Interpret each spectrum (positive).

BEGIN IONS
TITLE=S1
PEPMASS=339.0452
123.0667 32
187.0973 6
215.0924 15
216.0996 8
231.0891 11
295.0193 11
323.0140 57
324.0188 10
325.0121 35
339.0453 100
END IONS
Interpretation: [M+H]+ of C13H15BrN4O2, probably Brodimoprim, COc1cc(Cc2cnc(N)nc2N)cc(OC)c1Br. Class: Phenol ethers. Retention time: 5.1 min.
Peaks:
  m/z 339.0453 C13H16BrN4O2+ (precursor)
  m/z 323.0140 C12H12BrN4O2+
  m/z 295.0193 C11H12BrN4O+
  m/z 216.0996 C11H12N4O+•
  m/z 215.0924 C11H11N4O+
  m/z 187.0973 C10H11N4+
  m/z 123.0667 C5H7N4+ (*Cc1cnc(N)nc1N)
Possible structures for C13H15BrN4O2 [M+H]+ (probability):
  Brodimoprim, COc1cc(Cc2cnc(N)nc2N)cc(OC)c1Br 78%
  COc1cc(Cc2cnc(N)nc2N)cc(Br)c1OC 12%
  not listed 10%

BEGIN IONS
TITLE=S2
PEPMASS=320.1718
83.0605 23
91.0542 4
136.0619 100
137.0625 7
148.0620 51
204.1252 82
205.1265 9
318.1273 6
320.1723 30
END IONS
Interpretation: Ion C15H22N5O3+, likely [M+H]+ of C15H21N5O3; structure open. Retention time: 5.1 min.
Peaks:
  m/z 320.1723 C15H22N5O3+ (precursor)
  m/z 148.0620 C6H6N5+
  m/z 136.0619 C5H6N5+
  m/z 91.0542 C7H7+
  m/z 83.0605 C4H7N2+
Possible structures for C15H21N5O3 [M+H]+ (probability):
  CC(C)=CCNc1ncnc2c1ncn2C1CC(O)C(CO)O1 30%
  5  -Deoxy-deoxyzeatin riboside, CC(C)=CCNc1ncnc2c1ncn2C1OC(C)C(O)C1O 4%
  not listed 66%

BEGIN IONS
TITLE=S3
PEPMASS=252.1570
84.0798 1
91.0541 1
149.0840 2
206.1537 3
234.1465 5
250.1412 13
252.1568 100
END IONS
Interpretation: Ion formula probably C12H23NNaO3+. Retention time: 5.0 min.

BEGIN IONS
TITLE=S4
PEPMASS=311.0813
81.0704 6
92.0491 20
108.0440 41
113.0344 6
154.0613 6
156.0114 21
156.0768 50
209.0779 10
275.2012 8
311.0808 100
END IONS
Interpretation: [M+H]+ of C12H14N4O4S, probably Sulfadimethoxine, COc1cc(NS(=O)(=O)c2ccc(N)cc2)nc(OC)n1. Class: Benzene and substituted derivatives. Retention time: 5.8 min.
Peaks:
  m/z 311.0808 C12H15N4O4S+ (precursor)
  m/z 156.0768 C6H10N3O2+ (*Nc1cc(OC)nc(OC)n1)
  m/z 156.0114 C6H6NO2S+ (*S(=O)(=O)c1ccc(N)cc1)
  m/z 154.0613 C6H8N3O2+ (*Nc1cc(OC)nc(OC)n1)
  m/z 113.0344 C4H5N2O2+
  m/z 108.0440 C6H6NO+
  m/z 92.0491 C6H6N+ (*c1ccc(N)cc1)
  m/z 81.0704 C6H9+
Possible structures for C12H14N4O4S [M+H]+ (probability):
  Sulfadimethoxine, COc1cc(NS(=O)(=O)c2ccc(N)cc2)nc(OC)n1 75%
  sulphamoprine, COc1cc(OC)nc(NS(=O)(=O)c2ccc(N)cc2)n1 9%
  Sulfadoxine, COc1ncnc(NS(=O)(=O)c2ccc(N)cc2)c1OC 5%
  not listed 11%

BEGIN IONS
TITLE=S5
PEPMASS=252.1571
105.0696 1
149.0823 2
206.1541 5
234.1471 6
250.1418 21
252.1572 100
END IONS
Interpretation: Ion formula probably C12H23NNaO3+. Retention time: 5.0 min.

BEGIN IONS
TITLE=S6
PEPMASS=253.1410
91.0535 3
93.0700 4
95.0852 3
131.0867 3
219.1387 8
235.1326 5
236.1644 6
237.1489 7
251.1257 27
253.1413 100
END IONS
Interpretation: Ion C12H22NaO4+, likely [M+Na]+ of C12H22O4; structure open. Retention time: 5.5 min.

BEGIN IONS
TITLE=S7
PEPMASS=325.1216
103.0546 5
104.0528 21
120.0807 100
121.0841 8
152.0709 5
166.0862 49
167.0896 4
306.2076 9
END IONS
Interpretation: [M+H]+ of C15H20N2O4S; probably N-formylmethionylphenylalanine, CSCCC(NC=O)C(=O)NC(Cc1ccccc1)C(=O)O or a near isomer. Class: Carboxylic acids and derivatives. Retention time: 5.4 min.
Peaks:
  m/z 166.0862 C9H12NO2+
  m/z 152.0709 C8H10NO2+
  m/z 120.0807 C8H10N+
  m/z 104.0528 C4H10NS+
  m/z 103.0546 C8H7+
Possible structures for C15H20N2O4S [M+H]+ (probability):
  N-formylmethionylphenylalanine, CSCCC(NC=O)C(=O)NC(Cc1ccccc1)C(=O)O 73%
  not listed 27%

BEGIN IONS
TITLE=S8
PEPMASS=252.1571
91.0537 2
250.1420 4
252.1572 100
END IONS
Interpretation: Ion formula probably C12H23NNaO3+. A better scan would help confirm this. Retention time: 5.1 min.

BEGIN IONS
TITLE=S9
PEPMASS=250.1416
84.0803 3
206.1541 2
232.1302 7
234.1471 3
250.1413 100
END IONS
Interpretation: Ion formula probably C12H21NNaO3+. Retention time: 4.8 min.
Peaks:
  m/z 250.1413 C12H21NNaO3+ (precursor)
  m/z 232.1302 C12H19NNaO2+
  m/z 84.0803 C5H10N+

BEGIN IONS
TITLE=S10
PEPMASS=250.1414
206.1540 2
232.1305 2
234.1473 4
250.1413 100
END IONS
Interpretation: Ion formula probably C12H21NNaO3+. Retention time: 4.9 min.

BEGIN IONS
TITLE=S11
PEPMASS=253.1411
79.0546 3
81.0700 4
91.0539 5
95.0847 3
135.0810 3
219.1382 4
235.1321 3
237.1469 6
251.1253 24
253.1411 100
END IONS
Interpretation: Ion C12H22NaO4+, likely [M+Na]+ of C12H22O4; structure open. Retention time: 5.6 min.

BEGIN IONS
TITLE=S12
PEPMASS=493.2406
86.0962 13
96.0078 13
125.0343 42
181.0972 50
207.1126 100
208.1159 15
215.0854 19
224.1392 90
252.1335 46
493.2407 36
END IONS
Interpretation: Ion formula probably C22H33N6O7+. Retention time: 5.2 min.
Peaks:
  m/z 493.2407 C22H33N6O7+ (precursor)
  m/z 252.1335 C12H18N3O3+
  m/z 224.1392 C11H18N3O2+
  m/z 215.0854 C17H11+
  m/z 207.1126 C11H15N2O2+
  m/z 181.0972 C9H13N2O2+
  m/z 125.0343 C5H5N2O2+
  m/z 96.0078 C4H2NO2+
  m/z 86.0962 C5H12N+

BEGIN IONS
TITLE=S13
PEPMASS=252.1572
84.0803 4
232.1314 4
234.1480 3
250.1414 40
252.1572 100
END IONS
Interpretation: Composition C12H23NNaO3+; not identified further. Retention time: 4.7 min.

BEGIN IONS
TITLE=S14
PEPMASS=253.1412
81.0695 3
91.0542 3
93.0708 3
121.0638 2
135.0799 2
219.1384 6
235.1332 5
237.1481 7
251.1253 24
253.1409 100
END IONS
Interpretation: Ion C12H22NaO4+, likely [M+Na]+ of C12H22O4; structure open. Retention time: 5.5 min.

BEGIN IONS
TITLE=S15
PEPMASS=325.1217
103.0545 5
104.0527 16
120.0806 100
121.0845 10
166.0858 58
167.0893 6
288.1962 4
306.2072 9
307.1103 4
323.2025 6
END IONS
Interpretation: [M+H]+ of C15H20N2O4S; probably N-formylmethionylphenylalanine, CSCCC(NC=O)C(=O)NC(Cc1ccccc1)C(=O)O or a near isomer. Class: Carboxylic acids and derivatives. Retention time: 5.5 min.
Peaks:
  m/z 307.1103 C15H19N2O3S+
  m/z 166.0858 C9H12NO2+
  m/z 120.0806 C8H10N+
  m/z 104.0527 C4H10NS+
  m/z 103.0545 C8H7+
Possible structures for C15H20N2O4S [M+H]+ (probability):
  N-formylmethionylphenylalanine, CSCCC(NC=O)C(=O)NC(Cc1ccccc1)C(=O)O 74%
  not listed 26%

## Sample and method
Sample origin: Burkholderia cenocepacia
Mass spectrometer: impact II
This injection: medium: synthetic CF sputum medium (SCFM2); strain: K56-2; method: positive mode, impact II; genotype: hmgA mutant (pyomelanin-producing)
Title: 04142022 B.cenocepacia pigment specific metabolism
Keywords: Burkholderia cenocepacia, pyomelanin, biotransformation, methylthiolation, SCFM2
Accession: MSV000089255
